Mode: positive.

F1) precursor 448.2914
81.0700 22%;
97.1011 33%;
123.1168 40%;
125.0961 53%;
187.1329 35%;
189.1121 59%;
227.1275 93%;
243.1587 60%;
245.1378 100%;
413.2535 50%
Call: Best ion formula, uncertain: C22H42NO8+. Retention 256 s.
Peak formulas, by exact mass: 413.2535 = C22H37O7+; 245.1378 = C12H21O5+; 243.1587 = C13H23O4+; 227.1275 = C12H19O4+; 189.1121 = C9H17O4+; 187.1329 = C10H19O3+; 123.1168 = C9H15+; 97.1011 = C7H13+; 81.0700 = C6H9+

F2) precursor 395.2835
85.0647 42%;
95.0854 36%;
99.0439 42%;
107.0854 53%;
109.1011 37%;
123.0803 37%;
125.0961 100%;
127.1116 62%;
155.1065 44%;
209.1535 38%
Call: No confident formula. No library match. Retention 247 s.

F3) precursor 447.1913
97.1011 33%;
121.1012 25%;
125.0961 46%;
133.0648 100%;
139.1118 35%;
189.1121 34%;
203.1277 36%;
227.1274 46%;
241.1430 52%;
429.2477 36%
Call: Low-mass fragments fit 97.1011 C7H13+. No confident formula. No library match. Retention 249 s.

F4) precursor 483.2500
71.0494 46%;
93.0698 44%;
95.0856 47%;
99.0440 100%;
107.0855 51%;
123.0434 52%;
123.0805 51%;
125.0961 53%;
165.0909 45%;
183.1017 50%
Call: No confident formula. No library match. Retention 245 s.

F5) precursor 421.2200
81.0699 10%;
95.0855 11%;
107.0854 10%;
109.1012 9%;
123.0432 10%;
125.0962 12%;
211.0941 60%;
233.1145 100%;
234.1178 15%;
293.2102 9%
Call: No confident formula. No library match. Retention 251 s.

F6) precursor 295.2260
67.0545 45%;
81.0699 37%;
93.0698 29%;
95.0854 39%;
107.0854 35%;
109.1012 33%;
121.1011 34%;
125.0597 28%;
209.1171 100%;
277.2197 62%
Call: Best ion formula, uncertain: C18H31O3+. Estimated probability 0.80. Retention 256 s.
Peak formulas, by exact mass: 209.1171 = C12H17O3+; 125.0597 = C7H9O2+; 109.1012 = C8H13+; 107.0854 = C8H11+; 95.0854 = C7H11+; 93.0698 = C7H9+; 81.0699 = C6H9+; 67.0545 = C5H7+

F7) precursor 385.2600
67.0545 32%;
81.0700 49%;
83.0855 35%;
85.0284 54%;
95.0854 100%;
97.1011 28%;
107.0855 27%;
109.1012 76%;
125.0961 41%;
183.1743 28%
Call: Best ion formula, uncertain: C21H37O6+. Estimated probability 0.55. Retention 252 s.
Peak formulas, by exact mass: 183.1743 = C12H23O+; 109.1012 = C8H13+; 107.0855 = C8H11+; 97.1011 = C7H13+; 95.0854 = C7H11+; 85.0284 = C4H5O2+; 83.0855 = C6H11+; 81.0700 = C6H9+; 67.0545 = C5H7+

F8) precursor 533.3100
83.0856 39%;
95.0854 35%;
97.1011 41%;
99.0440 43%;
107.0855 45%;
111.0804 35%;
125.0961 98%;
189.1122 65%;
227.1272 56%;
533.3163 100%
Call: Low-mass fragments fit 97.1011 C7H13+, 83.0856 C6H11+. Ranked ion formulas (unconfirmed): C30H45O8+, score 0.12. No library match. Retention 252 s.

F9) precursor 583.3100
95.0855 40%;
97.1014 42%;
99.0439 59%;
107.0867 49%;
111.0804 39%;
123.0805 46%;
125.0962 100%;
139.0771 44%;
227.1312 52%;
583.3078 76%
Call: Low-mass fragments fit 107.0867 C8H11+, 97.1014 C7H13+. No confident formula. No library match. Retention 252 s.

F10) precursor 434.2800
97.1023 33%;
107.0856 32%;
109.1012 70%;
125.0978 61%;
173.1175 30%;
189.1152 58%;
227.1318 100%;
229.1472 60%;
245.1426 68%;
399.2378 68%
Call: Low-mass fragments fit 97.1023 C7H13+. No confident formula. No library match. Retention 251 s.

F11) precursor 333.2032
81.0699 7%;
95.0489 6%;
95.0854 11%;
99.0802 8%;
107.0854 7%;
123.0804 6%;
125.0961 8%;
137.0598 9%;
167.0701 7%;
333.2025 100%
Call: Best ion formula, uncertain: C20H29O4+. This scan alone may not settle the call. Estimated probability 0.63. Retention 247 s.
Peak formulas, by exact mass: 333.2025 = C20H29O4+ precursor; 167.0701 = C9H11O3+; 137.0598 = C8H9O2+; 107.0854 = C8H11+; 99.0802 = C6H11O+; 95.0854 = C7H11+; 95.0489 = C6H7O+; 81.0699 = C6H9+

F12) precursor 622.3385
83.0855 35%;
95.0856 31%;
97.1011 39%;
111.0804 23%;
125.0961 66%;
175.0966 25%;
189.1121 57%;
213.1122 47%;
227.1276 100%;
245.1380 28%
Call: Low-mass fragments fit 97.1011 C7H13+, 83.0855 C6H11+. No confident formula. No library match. Retention 255 s.

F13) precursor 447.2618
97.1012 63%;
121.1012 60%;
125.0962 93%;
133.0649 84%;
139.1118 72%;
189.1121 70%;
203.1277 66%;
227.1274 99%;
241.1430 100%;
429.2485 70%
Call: Best ion formula, uncertain: C22H39O9+. Retention 250 s.
Peak formulas, by exact mass: 429.2485 = C22H37O8+; 241.1430 = C13H21O4+; 227.1274 = C12H19O4+; 203.1277 = C10H19O4+; 189.1121 = C9H17O4+; 139.1118 = C9H15O+; 133.0649 = C9H9O+; 97.1012 = C7H13+

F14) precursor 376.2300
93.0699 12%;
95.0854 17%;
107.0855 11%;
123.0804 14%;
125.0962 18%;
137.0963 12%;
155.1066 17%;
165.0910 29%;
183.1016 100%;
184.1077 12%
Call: Best ion formula, uncertain: C18H34NO7+. The call may need more than this one scan. Estimated probability 0.60. Retention 253 s.
Peak formulas, by exact mass: 183.1016 = C10H15O3+; 165.0910 = C10H13O2+; 155.1066 = C9H15O2+; 137.0963 = C9H13O+; 107.0855 = C8H11+; 95.0854 = C7H11+; 93.0699 = C7H9+

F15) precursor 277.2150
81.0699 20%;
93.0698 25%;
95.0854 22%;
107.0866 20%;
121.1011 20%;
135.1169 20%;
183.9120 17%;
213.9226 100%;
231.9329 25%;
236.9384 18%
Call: The ion is C18H29O2+. Estimated probability 0.90. Retention 247 s.
Peak formulas, by exact mass: 135.1169 = C10H15+; 107.0866 = C8H11+; 95.0854 = C7H11+; 93.0698 = C7H9+; 81.0699 = C6H9+

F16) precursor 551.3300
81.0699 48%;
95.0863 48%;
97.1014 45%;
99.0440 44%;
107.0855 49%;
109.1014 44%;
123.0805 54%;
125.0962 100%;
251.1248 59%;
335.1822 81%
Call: Low-mass fragments fit 109.1014 C8H13+, 97.1014 C7H13+, 95.0863 C7H11+. No confident formula. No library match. Retention 255 s.

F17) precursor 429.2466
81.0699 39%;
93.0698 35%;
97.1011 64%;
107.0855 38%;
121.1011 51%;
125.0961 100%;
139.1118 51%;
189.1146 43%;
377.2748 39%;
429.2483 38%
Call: The ion is C22H37O8+. This scan alone may not settle the call. Estimated probability 0.96. Retention 246 s.
Peak formulas, by exact mass: 429.2483 = C22H37O8+ precursor; 139.1118 = C9H15O+; 107.0855 = C8H11+; 97.1011 = C7H13+; 93.0698 = C7H9+; 81.0699 = C6H9+

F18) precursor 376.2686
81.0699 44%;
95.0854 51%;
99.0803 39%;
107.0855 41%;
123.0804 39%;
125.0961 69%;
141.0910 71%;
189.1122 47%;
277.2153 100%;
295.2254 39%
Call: Best ion formula, uncertain: C19H38NO6+. The call may need more than this one scan. Estimated probability 0.65. Retention 250 s.
Peak formulas, by exact mass: 295.2254 = C18H31O3+; 277.2153 = C18H29O2+; 189.1122 = C9H17O4+; 141.0910 = C8H13O2+; 107.0855 = C8H11+; 99.0803 = C6H11O+; 95.0854 = C7H11+; 81.0699 = C6H9+

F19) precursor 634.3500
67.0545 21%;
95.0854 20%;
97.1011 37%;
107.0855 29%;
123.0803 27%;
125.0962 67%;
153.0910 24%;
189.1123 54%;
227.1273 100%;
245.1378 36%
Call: Low-mass fragments fit 97.1011 C7H13+, 67.0545 C5H7+. No confident formula. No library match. Retention 252 s.

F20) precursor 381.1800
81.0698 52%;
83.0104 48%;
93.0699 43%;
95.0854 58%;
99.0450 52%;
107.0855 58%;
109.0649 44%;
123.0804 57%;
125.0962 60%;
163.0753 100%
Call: Ranked ion formulas (unconfirmed): C22H25N2O4+, score 0.24. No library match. Retention 253 s.

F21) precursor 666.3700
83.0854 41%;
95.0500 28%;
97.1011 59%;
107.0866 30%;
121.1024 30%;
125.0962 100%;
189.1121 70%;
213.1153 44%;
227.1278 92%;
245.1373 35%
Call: Best ion formula, uncertain: C31H56NO14+. Estimated probability 0.79. Retention 254 s.
Peak formulas, by exact mass: 245.1373 = C12H21O5+; 227.1278 = C12H19O4+; 189.1121 = C9H17O4+; 107.0866 = C8H11+; 97.1011 = C7H13+; 95.0500 = C6H7O+; 83.0854 = C6H11+

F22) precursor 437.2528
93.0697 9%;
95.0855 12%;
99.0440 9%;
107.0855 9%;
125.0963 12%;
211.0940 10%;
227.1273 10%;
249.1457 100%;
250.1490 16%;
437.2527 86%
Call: No confident formula. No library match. Retention 247 s.

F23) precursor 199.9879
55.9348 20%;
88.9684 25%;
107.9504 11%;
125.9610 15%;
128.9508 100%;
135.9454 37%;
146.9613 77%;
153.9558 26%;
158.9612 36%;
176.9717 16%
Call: Likely inorganic or metal-containing ion. Estimated probability 0.80. Retention 246 s.

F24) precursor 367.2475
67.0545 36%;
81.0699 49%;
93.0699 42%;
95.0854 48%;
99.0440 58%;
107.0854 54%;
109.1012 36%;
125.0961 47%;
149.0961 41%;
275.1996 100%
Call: The ion is C21H35O5+. This scan alone may not settle the call. Estimated probability 0.96. Retention 248 s.
Peak formulas, by exact mass: 275.1996 = C18H27O2+; 149.0961 = C10H13O+; 109.1012 = C8H13+; 107.0854 = C8H11+; 99.0440 = C5H7O2+; 95.0854 = C7H11+; 93.0699 = C7H9+; 81.0699 = C6H9+; 67.0545 = C5H7+

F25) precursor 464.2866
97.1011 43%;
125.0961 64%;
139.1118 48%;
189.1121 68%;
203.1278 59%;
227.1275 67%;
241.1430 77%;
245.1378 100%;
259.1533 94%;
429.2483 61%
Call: Best ion formula, uncertain: C22H42NO9+. Retention 246 s.
Peak formulas, by exact mass: 429.2483 = C22H37O8+; 259.1533 = C13H23O5+; 245.1378 = C12H21O5+; 241.1430 = C13H21O4+; 227.1275 = C12H19O4+; 203.1278 = C10H19O4+; 189.1121 = C9H17O4+; 139.1118 = C9H15O+; 97.1011 = C7H13+

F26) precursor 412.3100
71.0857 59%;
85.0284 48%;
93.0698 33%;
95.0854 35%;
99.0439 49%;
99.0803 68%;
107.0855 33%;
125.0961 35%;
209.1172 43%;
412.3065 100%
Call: Ion C23H42NO5+, likely [M+H]+ of C23H41NO5; structure open. Estimated probability 0.76. Retention 248 s.
Peak formulas, by exact mass: 412.3065 = C23H42NO5+ precursor; 209.1172 = C12H17O3+; 107.0855 = C8H11+; 99.0803 = C6H11O+; 99.0439 = C5H7O2+; 95.0854 = C7H11+; 93.0698 = C7H9+; 85.0284 = C4H5O2+; 71.0857 = C5H11+

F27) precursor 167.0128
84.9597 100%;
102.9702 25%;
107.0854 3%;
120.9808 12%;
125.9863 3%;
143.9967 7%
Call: Likely inorganic or metal-containing ion. Estimated probability 0.80. Retention 245 s.

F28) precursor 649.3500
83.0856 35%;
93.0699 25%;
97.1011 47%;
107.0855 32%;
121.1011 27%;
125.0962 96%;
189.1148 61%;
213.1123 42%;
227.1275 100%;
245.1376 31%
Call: Low-mass fragments fit 97.1011 C7H13+, 83.0856 C6H11+. No confident formula. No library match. Retention 254 s.

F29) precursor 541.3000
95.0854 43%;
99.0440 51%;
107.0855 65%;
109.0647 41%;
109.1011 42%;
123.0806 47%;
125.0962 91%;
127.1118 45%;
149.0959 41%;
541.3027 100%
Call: Ranked ion formulas (unconfirmed): C28H45O10+, score 0.12. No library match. Retention 255 s.

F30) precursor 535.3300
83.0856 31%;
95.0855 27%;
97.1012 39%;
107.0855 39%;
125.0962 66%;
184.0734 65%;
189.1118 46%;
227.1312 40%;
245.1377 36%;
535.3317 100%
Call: Low-mass fragments fit 97.1012 C7H13+, 83.0856 C6H11+. No confident formula. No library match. Retention 254 s.

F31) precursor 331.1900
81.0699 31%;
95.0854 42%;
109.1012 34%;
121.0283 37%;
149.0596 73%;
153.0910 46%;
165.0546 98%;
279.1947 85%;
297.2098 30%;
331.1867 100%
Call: Best ion formula, uncertain: C18H28NaO4+. This ion alone may not settle the call. Estimated probability 0.83. Retention 250 s.
Peak formulas, by exact mass: 331.1867 = C18H28NaO4+ precursor; 165.0546 = C9H9O3+; 153.0910 = C9H13O2+; 149.0596 = C9H9O2+; 121.0283 = C7H5O2+; 109.1012 = C8H13+; 95.0854 = C7H11+; 81.0699 = C6H9+

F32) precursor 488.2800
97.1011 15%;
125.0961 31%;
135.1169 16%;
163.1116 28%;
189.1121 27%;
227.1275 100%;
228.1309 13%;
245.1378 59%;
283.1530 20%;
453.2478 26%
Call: Low-mass fragments fit 97.1011 C7H13+. No confident formula. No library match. Retention 255 s.

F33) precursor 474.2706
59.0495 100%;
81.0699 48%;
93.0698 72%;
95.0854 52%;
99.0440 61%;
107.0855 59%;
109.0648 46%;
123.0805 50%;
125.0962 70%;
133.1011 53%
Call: Best ion formula, uncertain: C23H40NO9+. This ion alone may not settle the call. Estimated probability 0.56. Retention 253 s.
Peak formulas, by exact mass: 133.1011 = C10H13+; 109.0648 = C7H9O+; 107.0855 = C8H11+; 99.0440 = C5H7O2+; 95.0854 = C7H11+; 93.0698 = C7H9+; 81.0699 = C6H9+; 59.0495 = C3H7O+

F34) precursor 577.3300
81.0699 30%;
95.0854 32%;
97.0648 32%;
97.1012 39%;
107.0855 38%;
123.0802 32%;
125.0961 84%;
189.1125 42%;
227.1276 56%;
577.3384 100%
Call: Low-mass fragments fit 97.1012 C7H13+. Ranked ion formulas (unconfirmed): C39H45O4+, score 0.12. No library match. Retention 249 s.

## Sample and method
Organism or sample type: Homo sapiens
Instrument: Q Exactive
Preparation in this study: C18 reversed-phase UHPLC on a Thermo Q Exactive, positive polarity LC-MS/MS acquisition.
Material: feces
Method: C18 RP-UHPLC, positive mode, Q Exactive
Study: ONR HumanStudy
Keywords: Sleep
